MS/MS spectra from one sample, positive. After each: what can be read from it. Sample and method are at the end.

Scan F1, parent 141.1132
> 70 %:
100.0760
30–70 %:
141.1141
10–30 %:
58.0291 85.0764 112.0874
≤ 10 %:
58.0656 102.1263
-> Ion formula C6H13N4+; adduct and structure open. Much of the strong signal is not assigned to this ion. It comes off at 15.6 min. Energy setting: 53.

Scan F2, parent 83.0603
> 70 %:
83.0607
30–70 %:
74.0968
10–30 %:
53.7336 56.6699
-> Ion formula C4H7N2+; adduct and structure open. A better scan would help confirm this. It comes off at 15.7 min. Energy setting: 53.

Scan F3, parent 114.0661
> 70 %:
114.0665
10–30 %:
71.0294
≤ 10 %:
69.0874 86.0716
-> Best ion formula, uncertain: C4H8N3O+. It comes off at 15.7 min. Energy setting: 53.

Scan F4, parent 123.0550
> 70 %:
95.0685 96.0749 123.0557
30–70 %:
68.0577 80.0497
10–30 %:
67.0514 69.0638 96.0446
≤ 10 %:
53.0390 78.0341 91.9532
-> Ion formula C6H7N2O+; adduct and structure open. The spectrum may be mixed. It comes off at 15.7 min. Energy setting: 53.

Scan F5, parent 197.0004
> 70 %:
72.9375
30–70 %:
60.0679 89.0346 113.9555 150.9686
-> Likely inorganic or metal-containing ion. It comes off at 15.7 min. Energy setting: 53.

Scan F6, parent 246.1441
> 70 %:
84.0811 [C5H10N+]
30–70 %:
246.1447 [precursor]
10–30 %:
56.0498 [C3H6N+] 64.9853 100.0393 [C4H6NO2+] 188.1423
-> Best ion formula, uncertain: C10H20N3O4+. Likely class: Carboxylic acids and derivatives. It comes off at 15.7 min. Energy setting: 53.
Structure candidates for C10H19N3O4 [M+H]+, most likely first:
  COC(=O)CNC(=O)C(CCCCN)NC=O (in silico): 9%
  2-[(2-acetamidoacetyl)amino]-6-aminohexanoic acid, CC(=O)NCC(=O)NC(CCCCN)C(=O)O (in silico): 3%
  something else: 88%

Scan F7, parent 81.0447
> 70 %:
54.0344 [C3H4N+ (HCN lost)]
30–70 %:
81.0451 [precursor]
10–30 %:
53.9979
≤ 10 %:
52.0204 53.0389
-> Ion C4H5N2+, likely [M+H]+ of C4H4N2; structure open. It comes off at 15.7 min. Energy setting: 53.
Structure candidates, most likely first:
  Pyrimidine, c1cncnc1 as [M+H]+: 18%
  1H-imidazol-5-ylmethanol, OCc1cnc[nH]1 as [M+H-H2O]+: 7%
  Pyrazine, c1cnccn1 as [M+H]+: 3%
  something else: 72%

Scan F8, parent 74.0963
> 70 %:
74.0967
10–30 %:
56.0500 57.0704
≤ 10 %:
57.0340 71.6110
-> Ion formula C4H12N+; adduct and structure open. It comes off at 15.7 min. Energy setting: 53.

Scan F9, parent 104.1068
> 70 %:
104.1073 [precursor]
30–70 %:
58.0656 [C3H8N+ (C2H6O lost)] 60.0813 [C3H10N+ (C2H4O lost)]
≤ 10 %:
59.0733 91.9525 92.9229 95.0710
-> [M]+ of C5H14NO; best candidate, uncertain: Choline, C[N+](C)(C)CCO. Likely class: Organonitrogen compounds. It comes off at 15.7 min. Energy setting: 53.
Structure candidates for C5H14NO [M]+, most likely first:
  Choline, C[N+](C)(C)CCO: 59%
  something else: 41%

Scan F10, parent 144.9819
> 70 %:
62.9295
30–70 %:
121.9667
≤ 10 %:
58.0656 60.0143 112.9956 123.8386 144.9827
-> Likely inorganic or metal-containing ion. It comes off at 15.7 min. Energy setting: 53.

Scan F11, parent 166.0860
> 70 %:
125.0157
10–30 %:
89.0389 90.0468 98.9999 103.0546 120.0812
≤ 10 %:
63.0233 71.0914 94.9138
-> Ion formula C9H12NO2+; adduct and structure open. Much of the strong signal is not assigned to this ion. The spectrum may be mixed. It comes off at 15.7 min. Energy setting: 53.

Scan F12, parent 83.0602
> 70 %:
56.0500 [C3H6N+ (HCN lost)]
10–30 %:
53.0634 56.1196 77.7287
-> Ion C4H7N2+, likely [M+H]+ of C4H6N2; structure open. A better scan would help confirm this. It comes off at 15.8 min. Energy setting: 53.
Structure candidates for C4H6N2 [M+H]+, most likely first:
  Fomepizole, Cc1cn[nH]c1: 34%
  4-methylimidazole, Cc1cnc[nH]1: 6%
  something else: 60%

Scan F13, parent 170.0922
> 70 %:
124.0874 [C6H10N3+ (CH2O2 lost)]
30–70 %:
83.0606 [C4H7N2+ (*c1cn(C)cn1)] 96.0685
10–30 %:
56.0500 [C3H6N+] 81.0450 [C4H5N2+ (*c1cn(C)cn1)] 97.0765 [C5H9N2+ (*Cc1cn(C)cn1)] 109.0766 [C6H9N2+ (CH3NO2 lost)] 170.0932 [precursor]
≤ 10 %:
67.0420 68.0498 [C4H6N+] 80.0497 82.0530 93.0459 95.0605 107.0606
-> Likely 1-Methyl-L-histidine, Cn1cnc(CC(N)C(=O)O)c1 (C7H11N3O2, [M+H]+). Likely class: Carboxylic acids and derivatives. It comes off at 15.8 min. Energy setting: 53.
Structure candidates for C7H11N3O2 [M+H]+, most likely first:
  1-Methyl-L-histidine, Cn1cnc(CC(N)C(=O)O)c1: 88%
  something else: 12%

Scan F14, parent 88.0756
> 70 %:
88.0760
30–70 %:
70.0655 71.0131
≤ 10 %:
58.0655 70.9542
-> Ion C4H10NO+, likely [M+H]+ of C4H9NO; structure open. It comes off at 15.8 min. Energy setting: 53.

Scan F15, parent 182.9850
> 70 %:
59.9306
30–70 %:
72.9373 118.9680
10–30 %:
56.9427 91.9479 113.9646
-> Likely inorganic or metal-containing ion. It comes off at 15.8 min. Energy setting: 53.

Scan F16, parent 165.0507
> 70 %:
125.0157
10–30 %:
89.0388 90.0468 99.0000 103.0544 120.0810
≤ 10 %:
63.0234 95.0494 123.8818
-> Unknown. It comes off at 15.8 min. Energy setting: 53.

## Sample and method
Source: Rattus norvegicus
MS platform: Thermo Q Exactive Orbitrap
Study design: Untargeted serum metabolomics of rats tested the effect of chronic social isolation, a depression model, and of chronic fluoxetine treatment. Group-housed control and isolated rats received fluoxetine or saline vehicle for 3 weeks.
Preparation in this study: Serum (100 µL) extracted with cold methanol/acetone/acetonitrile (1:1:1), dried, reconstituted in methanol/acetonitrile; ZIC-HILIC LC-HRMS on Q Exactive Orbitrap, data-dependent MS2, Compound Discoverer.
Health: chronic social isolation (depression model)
Time: 3 weeks treatment
Dose: 15 mg/kg/day
Treatment: fluoxetine
Material: serum
Study: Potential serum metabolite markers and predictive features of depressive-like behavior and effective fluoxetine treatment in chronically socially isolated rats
